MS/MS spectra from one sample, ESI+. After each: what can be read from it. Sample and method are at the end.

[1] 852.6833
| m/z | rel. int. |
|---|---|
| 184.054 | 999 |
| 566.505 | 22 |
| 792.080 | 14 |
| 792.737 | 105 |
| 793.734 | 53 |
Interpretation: Ion formula probably C50H95NO7P+. This scan alone may not settle the call. Retention 1437 s.

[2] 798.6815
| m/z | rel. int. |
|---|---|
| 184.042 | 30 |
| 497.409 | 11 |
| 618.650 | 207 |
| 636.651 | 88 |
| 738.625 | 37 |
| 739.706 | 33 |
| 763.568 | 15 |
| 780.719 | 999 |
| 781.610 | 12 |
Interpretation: Ion formula C47H92NO8+; adduct and structure open. This scan alone may not settle the call. Much of the strong signal is not assigned to this ion. Retention 1441 s.

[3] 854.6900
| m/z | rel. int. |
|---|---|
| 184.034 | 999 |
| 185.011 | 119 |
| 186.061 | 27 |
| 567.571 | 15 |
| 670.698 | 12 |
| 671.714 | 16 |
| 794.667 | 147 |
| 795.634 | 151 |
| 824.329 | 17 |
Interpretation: Ion formula probably C50H95NO7P+. What was isolated is the M+2 isotope of that ion. Retention 1438 s.

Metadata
MS platform: LTQ Velos ETD
Method: LC-MS/MS lipidomics positive mode
Run type: pooled QC
Project: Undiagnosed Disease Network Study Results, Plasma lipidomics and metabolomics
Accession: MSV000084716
